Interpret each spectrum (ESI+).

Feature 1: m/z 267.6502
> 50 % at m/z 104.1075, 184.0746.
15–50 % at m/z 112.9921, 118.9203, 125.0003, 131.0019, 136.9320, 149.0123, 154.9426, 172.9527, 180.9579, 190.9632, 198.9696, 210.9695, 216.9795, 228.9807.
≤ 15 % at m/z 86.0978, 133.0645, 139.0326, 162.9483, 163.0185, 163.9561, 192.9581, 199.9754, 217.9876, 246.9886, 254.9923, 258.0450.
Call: Not annotated. Observed at 388 s.

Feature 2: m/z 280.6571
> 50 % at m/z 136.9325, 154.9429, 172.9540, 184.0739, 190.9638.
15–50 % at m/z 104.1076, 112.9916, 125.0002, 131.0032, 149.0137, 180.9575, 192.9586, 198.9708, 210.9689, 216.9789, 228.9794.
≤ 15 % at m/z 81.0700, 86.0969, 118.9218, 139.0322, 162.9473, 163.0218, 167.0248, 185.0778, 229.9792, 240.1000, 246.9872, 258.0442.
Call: Unknown. Observed at 397 s.

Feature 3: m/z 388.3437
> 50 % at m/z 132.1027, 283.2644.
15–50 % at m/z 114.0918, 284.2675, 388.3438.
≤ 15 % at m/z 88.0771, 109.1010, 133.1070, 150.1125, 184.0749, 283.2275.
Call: Likely 2-[bis(2-hydroxyethyl)amino]ethyl hexadecanoate, CCCCCCCCCCCCCCCC(=O)OCCN(CCO)CCO or a close isomer (C22H45NO4, [M+H]+). Likely class: Fatty Acyls. (p = 0.71). Observed at 405 s.
Peak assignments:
  114.0918 = C6H12NO+
  132.1027 = C6H14NO2+
  150.1125 = C6H16NO3+
  283.2644 = C18H35O2+
  388.3438 = C22H46NO4+ precursor
Chance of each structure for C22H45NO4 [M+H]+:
  2-[bis(2-hydroxyethyl)amino]ethyl hexadecanoate, CCCCCCCCCCCCCCCC(=O)OCCN(CCO)CCO 71%
  something else 29%

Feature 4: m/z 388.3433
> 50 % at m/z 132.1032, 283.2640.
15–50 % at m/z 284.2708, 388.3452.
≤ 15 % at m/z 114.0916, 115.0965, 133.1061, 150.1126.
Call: Likely 2-[bis(2-hydroxyethyl)amino]ethyl hexadecanoate, CCCCCCCCCCCCCCCC(=O)OCCN(CCO)CCO or a close isomer (C22H45NO4, [M+H]+). Likely class: Fatty Acyls. (p = 0.71). Observed at 407 s.
Peak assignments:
  114.0916 = C6H12NO+
  132.1032 = C6H14NO2+
  150.1126 = C6H16NO3+
  283.2640 = C18H35O2+
  388.3452 = C22H46NO4+ precursor
Chance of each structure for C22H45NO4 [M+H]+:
  2-[bis(2-hydroxyethyl)amino]ethyl hexadecanoate, CCCCCCCCCCCCCCCC(=O)OCCN(CCO)CCO 71%
  something else 29%

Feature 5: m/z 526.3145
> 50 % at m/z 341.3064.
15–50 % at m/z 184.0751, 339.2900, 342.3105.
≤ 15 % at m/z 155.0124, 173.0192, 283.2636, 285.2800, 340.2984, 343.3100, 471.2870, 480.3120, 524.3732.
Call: Tentatively the lipid LPS 18:0 (C24H48NO9P, [M+H]+). (p = 0.58). Observed at 409 s.
Peak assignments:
  184.0751 = C5H15NO4P+
  283.2636 = C18H35O2+
  285.2800 = C18H37O2+
  339.2900 = C21H39O3+
  341.3064 = C21H41O3+
  480.3120 = C23H47NO7P+ (CH2O2 lost)

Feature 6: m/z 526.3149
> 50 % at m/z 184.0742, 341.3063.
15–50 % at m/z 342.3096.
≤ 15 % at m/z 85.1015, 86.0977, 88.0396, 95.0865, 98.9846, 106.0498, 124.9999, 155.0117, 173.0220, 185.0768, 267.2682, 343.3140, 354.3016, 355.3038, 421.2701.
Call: Tentatively the lipid LPS 18:0 (C24H48NO9P, [M+H]+). (p = 0.57). Observed at 416 s.
Peak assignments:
  88.0396 = C3H6NO2+
  98.9846 = H4O4P+
  155.0117 = C3H8O5P+
  173.0220 = C3H10O6P+
  184.0742 = C5H15NO4P+
  341.3063 = C21H41O3+
  354.3016 = C21H40NO3+

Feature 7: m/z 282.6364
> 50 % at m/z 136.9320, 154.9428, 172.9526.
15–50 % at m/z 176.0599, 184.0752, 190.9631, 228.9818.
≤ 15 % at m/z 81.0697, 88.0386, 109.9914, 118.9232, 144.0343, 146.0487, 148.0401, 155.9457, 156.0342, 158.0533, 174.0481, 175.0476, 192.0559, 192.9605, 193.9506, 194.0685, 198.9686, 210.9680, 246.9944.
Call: Reads as inorganic or metal-containing ion. (p = 0.80). Observed at 417 s.

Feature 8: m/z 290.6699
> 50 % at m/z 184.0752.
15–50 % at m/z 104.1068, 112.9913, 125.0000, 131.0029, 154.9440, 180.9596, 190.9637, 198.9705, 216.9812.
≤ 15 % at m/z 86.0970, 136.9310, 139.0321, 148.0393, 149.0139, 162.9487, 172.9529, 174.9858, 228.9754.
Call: Fragments with one fitting formula: 86.0970 C5H12N+. Observed at 423 s.

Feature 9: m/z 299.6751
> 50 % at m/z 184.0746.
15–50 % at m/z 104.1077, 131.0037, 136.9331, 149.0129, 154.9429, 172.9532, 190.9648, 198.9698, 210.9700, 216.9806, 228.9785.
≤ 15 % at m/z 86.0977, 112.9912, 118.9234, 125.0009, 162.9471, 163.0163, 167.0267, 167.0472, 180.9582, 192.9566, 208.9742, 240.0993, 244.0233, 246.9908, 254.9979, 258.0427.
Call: Fragments with one fitting formula: 86.0977 C5H12N+. Observed at 423 s.

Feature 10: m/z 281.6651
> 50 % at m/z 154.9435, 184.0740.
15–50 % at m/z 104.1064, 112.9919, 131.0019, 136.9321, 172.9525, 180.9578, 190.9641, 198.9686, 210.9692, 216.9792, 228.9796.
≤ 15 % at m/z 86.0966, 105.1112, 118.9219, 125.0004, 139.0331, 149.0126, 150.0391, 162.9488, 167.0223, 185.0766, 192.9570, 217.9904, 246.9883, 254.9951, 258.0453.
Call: Reads as inorganic or metal-containing ion. A better scan would help confirm this. (p = 0.53). Observed at 424 s.

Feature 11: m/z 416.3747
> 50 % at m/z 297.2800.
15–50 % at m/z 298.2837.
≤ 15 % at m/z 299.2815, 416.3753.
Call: Ion formula probably C24H50NO4+. (p = 0.75). Observed at 425 s.
Peak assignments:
  297.2800 = C19H37O2+
  416.3753 = C24H50NO4+ precursor
Chance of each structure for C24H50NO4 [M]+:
  CCCCCCCCCCCCCCCCC(=O)OCC[N+](C)(CCO)CCO (in silico) 11%
  something else 89%

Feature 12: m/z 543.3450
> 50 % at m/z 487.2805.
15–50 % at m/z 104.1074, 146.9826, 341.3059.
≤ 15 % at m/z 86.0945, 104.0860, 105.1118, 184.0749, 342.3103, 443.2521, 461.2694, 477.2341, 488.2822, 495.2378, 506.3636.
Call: Tentatively the lipid LPS 18:0 (C24H48NO9P, [M+NH4]+). Another ion of the same compound would help confirm this. (p = 0.52). Observed at 425 s.
Peak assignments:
  104.1074 = C5H14NO+
  184.0749 = C5H15NO4P+
  341.3059 = C21H41O3+
  487.2805 = C20H44N2O9P+ (C4H8 lost)

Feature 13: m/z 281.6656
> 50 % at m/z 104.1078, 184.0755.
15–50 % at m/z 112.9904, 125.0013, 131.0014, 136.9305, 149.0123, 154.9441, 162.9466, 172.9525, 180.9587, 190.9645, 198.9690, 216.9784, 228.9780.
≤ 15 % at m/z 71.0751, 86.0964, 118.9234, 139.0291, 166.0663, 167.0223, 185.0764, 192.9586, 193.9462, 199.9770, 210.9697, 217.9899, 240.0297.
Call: Unassigned. Observed at 429 s.

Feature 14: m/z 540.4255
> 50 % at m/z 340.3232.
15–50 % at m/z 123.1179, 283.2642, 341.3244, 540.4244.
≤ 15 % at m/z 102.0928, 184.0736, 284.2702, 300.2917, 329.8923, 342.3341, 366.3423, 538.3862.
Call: Ion C31H58NO6+, likely [M+H]+ of C31H57NO6; structure open. Likely class: Fatty Acyls. (p = 0.81). Observed at 439 s.
Peak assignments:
  102.0928 = C5H12NO+
  123.1179 = C9H15+
  184.0736 = C9H12O4+•
  283.2642 = C18H35O2+
  300.2917 = C18H38NO2+
  340.3232 = C21H42NO2+
  540.4244 = C31H58NO6+ precursor
Chance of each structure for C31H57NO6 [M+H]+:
  CCCCCCCCCCCCCCCC(=O)OCCN1C(C)(C)CC(OC(=O)CCC(=O)O)CC1(C)C (in silico) 23%
  something else 77%

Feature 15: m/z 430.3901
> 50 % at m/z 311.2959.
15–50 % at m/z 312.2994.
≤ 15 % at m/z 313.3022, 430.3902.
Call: [M]+ of C25H52NO4; a weak lead is bis(2-hydroxyethyl)-methyl-(2-octadecanoyloxyethyl)azanium, CCCCCCCCCCCCCCCCCC(=O)OCC[N+](C)(CCO)CCO or something close to it. (p = 0.62). Observed at 443 s.
Peak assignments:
  311.2959 = C20H39O2+
  430.3902 = C25H52NO4+ precursor
Chance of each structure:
  bis(2-hydroxyethyl)-methyl-(2-octadecanoyloxyethyl)azanium, CCCCCCCCCCCCCCCCCC(=O)OCC[N+](C)(CCO)CCO as [M]+ 62%
  2-(2-prop-2-enoxyethoxy)ethyl octadecanoate, C=CCOCCOCCOC(=O)CCCCCCCCCCCCCCCCC as [M+NH4]+ 4%
  2-[2-[2-(methylamino)ethoxy]ethoxy]ethyl octadecanoate, CCCCCCCCCCCCCCCCCC(=O)OCCOCCOCCNC as [M+H]+ 3%
  something else 31%

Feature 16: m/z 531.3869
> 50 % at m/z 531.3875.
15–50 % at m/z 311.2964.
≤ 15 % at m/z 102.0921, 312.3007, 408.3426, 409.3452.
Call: Ion formula probably C27H56NaO8+. Likely class: Organooxygen compounds. Another ion of the same compound would help confirm this. (p = 0.74). Observed at 459 s.
Peak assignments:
  311.2964 = C20H39O2+
  531.3875 = C27H56NaO8+ precursor

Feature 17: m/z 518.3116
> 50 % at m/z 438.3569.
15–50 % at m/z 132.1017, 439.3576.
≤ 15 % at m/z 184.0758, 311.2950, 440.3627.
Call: Ion C24H49NNaO7S+, likely [M+Na]+ of C24H49NO7S; structure open. (p = 0.89). Observed at 460 s.
Peak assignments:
  132.1017 = C6H14NO2+
  184.0758 = C12H10NO+
  311.2950 = C20H39O2+
  438.3569 = C24H49NNaO4+ (SO3 lost)
Chance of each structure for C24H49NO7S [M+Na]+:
  CCCCCCCCCCCCCCCCCC(=O)OCCN(CCO)CCOS(=O)(=O)O (in silico) 21%
  something else 79%

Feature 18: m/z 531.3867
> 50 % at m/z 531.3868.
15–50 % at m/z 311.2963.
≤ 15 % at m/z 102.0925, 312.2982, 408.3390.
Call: Ion formula probably C27H56NaO8+. Likely class: Organooxygen compounds. Another ion of the same compound would help confirm this. (p = 0.73). Observed at 460 s.
Peak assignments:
  311.2963 = C20H39O2+
  531.3868 = C27H56NaO8+ precursor

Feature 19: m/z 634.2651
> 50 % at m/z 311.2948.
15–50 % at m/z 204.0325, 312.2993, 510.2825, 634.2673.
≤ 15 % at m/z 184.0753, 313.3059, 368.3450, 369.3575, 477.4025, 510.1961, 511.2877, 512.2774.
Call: Formula candidates: C30H45NNaO10S+, score 0.13. Observed at 461 s.

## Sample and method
Organism: Mus musculus
Instrument: impact
Preparation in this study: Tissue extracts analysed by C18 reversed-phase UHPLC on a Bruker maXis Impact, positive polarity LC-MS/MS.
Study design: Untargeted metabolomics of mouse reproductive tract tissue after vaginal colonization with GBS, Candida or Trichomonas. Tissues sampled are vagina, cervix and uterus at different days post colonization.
Treatment: Trichomonas colonization
Material: cervix
Method: C18 RP-UHPLC positive maXis Impact
